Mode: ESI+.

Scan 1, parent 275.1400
strong (>30%): 121.0649 [C8H9O+ (C7H10N2O2 lost)] 155.0817 [C7H11N2O2+ (C8H8O lost)] 275.1388 [C15H19N2O3+ (precursor)]
medium (5-30%): 74.0968 [C4H12N+] 84.0810 [C5H10N+ (C10H9NO3 lost)] 111.0806 [C7H11O+ (C8H8N2O2 lost)] 122.0686 130.0864 [C6H12NO2+ (C9H7NO lost)] 137.0709 [C7H9N2O+ (C8H10O2 lost)] 230.1391 257.1283 [C15H17N2O2+ (H2O lost)]
weak (<5%): 93.0701 [C7H9+ (C8H10N2O3 lost)] 99.0441 [C5H7O2+ (C10H12N2O lost)] 130.0499 [C5H8NO3+ (C10H11N lost)] 137.0597 [C8H9O2+ (C7H10N2O lost)] 153.0913 [C9H13O2+ (C6H6N2O lost)] 223.0967 241.1078
Annotation: Likely formula C15H18N2O3 ([M+H]+, ion C15H19N2O3+). A better scan would help confirm this. RT 1.5 min.

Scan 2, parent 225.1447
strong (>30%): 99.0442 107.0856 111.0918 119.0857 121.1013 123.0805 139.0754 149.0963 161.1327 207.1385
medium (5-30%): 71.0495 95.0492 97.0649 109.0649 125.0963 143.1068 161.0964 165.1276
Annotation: By mass alone: 71.0495 C4H7O+. Ranked ion formulas (unconfirmed): C8H21N2O5+ (score 0.29, explains 56%). RT 1.9 min.

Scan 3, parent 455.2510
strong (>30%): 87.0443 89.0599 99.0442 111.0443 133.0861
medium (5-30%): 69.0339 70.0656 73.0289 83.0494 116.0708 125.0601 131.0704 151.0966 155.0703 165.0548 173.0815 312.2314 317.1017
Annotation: By mass alone: 133.0861 C6H13O3+, 131.0704 C6H11O3+, 125.0601 C7H9O2+, 116.0708 C5H10NO2+, 111.0443 C6H7O2+, 99.0442 C5H7O2+, 89.0599 C4H9O2+, 87.0443 C4H7O2+, 83.0494 C5H7O+, 73.0289 C3H5O2+, 70.0656 C4H8N+, 69.0339 C4H5O+. Commonly read as 133.0861 (polyethylene glycol unit), 89.0599 (polyethylene glycol unit), though other structures fit. Ranked ion formulas (unconfirmed): C21H35N4O7+ (score 0.10, explains 97%). RT 1.9 min.

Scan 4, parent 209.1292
strong (>30%): 209.1288 [C11H17N2O2+ (precursor)]
medium (5-30%): 96.0445 [C5H6NO+ (C6H11NO lost)] 111.0919 [C6H11N2+ (C5H6O2 lost)]
weak (<5%): 84.9599 87.0443 [C4H7O2+ (C7H10N2 lost)] 105.0700 [C8H9+ (C3H8N2O2 lost)] 109.0651 [C7H9O+ (C4H8N2O lost)] 121.0649 [C8H9O+ (C3H8N2O lost)] 122.0965 [C8H12N+ (C3H5NO2 lost)] 123.0805 [C8H11O+ (C3H6N2O lost)] 149.0599 [C9H9O2+ (C2H8N2 lost)] 149.0962 [C10H13O+ (CH4N2O lost)] 149.1076 [C9H13N2+ (C2H4O2 lost)] 150.0664 151.0759 [C9H11O2+ (C2H6N2 lost)] 165.1390 [C10H17N2+ (CO2 lost)] 168.0769 169.0497
Annotation: Ion formula probably C11H17N2O2+. RT 1.5 min.

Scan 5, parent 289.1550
strong (>30%): 121.0650 [C8H9O+ (C8H12N2O2 lost)] 169.0974 [C8H13N2O2+ (C8H8O lost)] 289.1545 [C16H21N2O3+ (precursor)]
medium (5-30%): 86.0967 [C5H12N+] 242.1753
weak (<5%): 72.0812 [C4H10N+] 93.0702 [C7H9+ (C9H12N2O3 lost)] 122.0684 125.0598 [C7H9O2+ (C9H12N2O lost)] 151.0869 [C8H11N2O+ (C8H10O2 lost)] 170.1014 195.1014 [C11H15O3+ (C5H6N2 lost)] 209.1174 [C12H17O3+ (C4H4N2 lost)] 224.1648 227.1287 237.1123 243.1788 255.1240
Annotation: Ion formula probably C16H21N2O3+. RT 1.7 min.

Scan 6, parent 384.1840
strong (>30%): 199.1481 [C15H19+ (C4H11NO5S lost)] 286.2163 [C19H28NO+ (H2O4S lost)] 384.1833 [C19H30NO5S+ (precursor)]
medium (5-30%): 72.0448 [C3H6NO+] 81.0701 [C6H9+] 89.0599 103.0391 [C4H7O3+] 133.0860 157.1013 [C12H13+] 195.1170 [C15H15+ (C4H15NO5S lost)] 197.1327 [C15H17+ (C4H13NO5S lost)] 213.1639 [C16H21+ (C3H9NO5S lost)] 225.1639 [C17H21+ (C2H9NO5S lost)] 251.1794 252.1829 268.2058 269.1882 304.2272 [C19H30NO2+ (SO3 lost)]
Annotation: Ion formula probably C19H30NO5S+. RT 1.8 min.
Ranked candidates for C19H29NO5S [M+H]+: CC12CCC3C(C(O)C=C4CC(OS(N)(=O)=O)CCC43C)C1CCC2=O: 0.26; not listed: 0.74

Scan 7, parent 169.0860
strong (>30%): 81.0701 [C6H9+ (C3H4O3 lost)] 95.0856 [C7H11+ (C2H2O3 lost)] 111.0805 [C7H11O+ (C2H2O2 lost)] 123.0805 [C8H11O+ (CH2O2 lost)] 141.0547 [C7H9O3+ (C2H4 lost)]
medium (5-30%): 57.0341 [C3H5O+ (C6H8O2 lost)] 67.0547 [C5H7+ (C4H6O3 lost)] 79.0545 [C6H7+ (C3H6O3 lost)] 83.0858 [C6H11+ (C3H2O3 lost)] 93.0700 [C7H9+ (C2H4O3 lost)] 97.1013 [C7H13+ (C2O3 lost)] 105.0700 [C8H9+ (CH2O2 + H2O lost)] 107.0856 [C8H11+ (CH2O3 lost)] 109.0285 [C6H5O2+ (C3H8O lost)] 109.0649 [C7H9O+ (C2H4O2 lost)] 125.0962 [C8H13O+ (CO2 lost)] 126.0313 [C6H6O3+•] 151.0756 [C9H11O2+ (H2O lost)]
Annotation: Composition C9H13O3+; not identified further. A better scan would help confirm this. RT 1.9 min.

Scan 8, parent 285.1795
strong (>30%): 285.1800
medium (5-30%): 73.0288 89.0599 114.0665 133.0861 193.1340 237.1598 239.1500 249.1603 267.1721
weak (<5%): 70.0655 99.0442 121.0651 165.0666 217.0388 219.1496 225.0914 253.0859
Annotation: Ranked ion formulas (unconfirmed): C14H25N2O4+ (score 0.67, explains 67%). Top candidate: [M+H]+ of C14H24N2O4. Under C14H25N2O4+: fragment formulas: 267.1721 C14H23N2O3+, 249.1603 C14H21N2O2+, 237.1598 C13H21N2O2+, 219.1496 C13H19N2O+, 193.1340 C11H17N2O+, 121.0651 C8H9O+, 99.0442 C5H7O2+, 73.0288 C3H5O2+, 70.0655 C4H8N+. RT 1.6 min.

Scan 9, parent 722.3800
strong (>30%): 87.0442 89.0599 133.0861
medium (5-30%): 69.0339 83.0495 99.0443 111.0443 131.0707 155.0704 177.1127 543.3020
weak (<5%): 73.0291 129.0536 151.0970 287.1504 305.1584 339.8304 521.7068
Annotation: Ranked ion formulas (unconfirmed): C30H60NO18+ (score 0.53, explains 89%). Top candidate: [M+NH4]+ of C30H56O18. Under C30H60NO18+: fragment formulas: 543.3020 C24H47O13+, 287.1504 C14H23O6+, 177.1127 C8H17O4+, 155.0704 C8H11O3+, 133.0861 C6H13O3+, 131.0707 C6H11O3+, 111.0443 C6H7O2+, 99.0443 C5H7O2+, 89.0599 C4H9O2+, 87.0442 C4H7O2+, 83.0495 C5H7O+, 73.0291 C3H5O2+, 69.0339 C4H5O+. RT 1.9 min.

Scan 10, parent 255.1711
strong (>30%): 87.0443 [C4H7O2+ (C9H16N2O lost)] 89.0599 165.1025 [C9H13N2O+ (C4H10O2 lost)] 167.1182 [C9H15N2O+ (C4H8O2 lost)] 237.1602 [C13H21N2O2+ (H2O lost)] 255.1706 [C13H23N2O3+ (precursor)]
medium (5-30%): 114.0663 121.0651 [C8H9O+ (C5H14N2O2 lost)] 133.0861 149.0599 151.1233 [C9H15N2+ (C4H8O3 lost)] 163.0754 [C10H11O2+ (C3H12N2O lost)] 168.1216 196.1336 [C11H18NO2+ (C2H5NO lost)] 209.1305 238.1076 238.1648 239.1492
Annotation: Ion formula probably C13H23N2O3+. RT 1.5 min.

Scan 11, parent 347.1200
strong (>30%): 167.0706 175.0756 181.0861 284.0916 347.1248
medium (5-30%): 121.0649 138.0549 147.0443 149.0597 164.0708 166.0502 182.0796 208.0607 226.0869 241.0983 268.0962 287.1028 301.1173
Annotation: Unknown. RT 1.9 min.

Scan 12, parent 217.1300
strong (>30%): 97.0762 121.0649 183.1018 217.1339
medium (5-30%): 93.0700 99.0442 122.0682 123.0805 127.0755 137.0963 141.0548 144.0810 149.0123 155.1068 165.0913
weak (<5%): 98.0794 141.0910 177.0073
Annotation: By mass alone: 137.0963 C9H13O+, 121.0649 C8H9O+, 97.0762 C5H9N2+, 93.0700 C7H9+. RT 1.6 min.

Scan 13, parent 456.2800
strong (>30%): 86.0602 [C4H8NO+] 87.0442 [C4H7O2+] 89.0599 [C4H9O2+] 133.0861 [C6H13O3+] 411.2222 [C18H35O10+ (C2H7N lost)] 412.2568 [C18H38NO9+ (C2H4O lost)]
medium (5-30%): 70.0656 [C4H8N+] 99.0440 [C5H7O2+] 111.0442 [C6H7O2+] 112.0757 [C6H10NO+] 116.0711 [C5H10NO2+] 131.0703 [C6H11O3+] 140.0683 155.0707 [C8H11O3+] 241.1417 409.1713 413.2599 456.2756 [C20H42NO10+ (precursor)]
Annotation: Ion formula probably C20H42NO10+. Another ion of the same compound would help confirm this. RT 1.8 min.

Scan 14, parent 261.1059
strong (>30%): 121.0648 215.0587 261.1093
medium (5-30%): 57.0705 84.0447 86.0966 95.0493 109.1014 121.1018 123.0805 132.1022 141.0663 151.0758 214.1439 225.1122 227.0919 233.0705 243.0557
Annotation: By mass alone: 132.1022 C6H14NO2+, 121.1018 C9H13+, 109.1014 C8H13+, 95.0493 C6H7O+, 84.0447 C4H6NO+, 57.0705 C4H9+. RT 1.3 min.

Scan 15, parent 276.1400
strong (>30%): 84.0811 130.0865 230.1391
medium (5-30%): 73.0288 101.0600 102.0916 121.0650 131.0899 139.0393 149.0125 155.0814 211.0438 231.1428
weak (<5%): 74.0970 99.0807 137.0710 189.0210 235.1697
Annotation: By mass alone: 121.0650 C8H9O+, 84.0811 C5H10N+, 73.0288 C3H5O2+. Commonly read as 84.0811 (lysine or pipecolate immonium), though other structures fit. RT 1.5 min.

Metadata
Sample origin: Homo sapiens
Instrument: Q Exactive
Material: feces
Method: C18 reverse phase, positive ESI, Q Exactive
Extract: ethanol-water (9:1)
Time: day 7
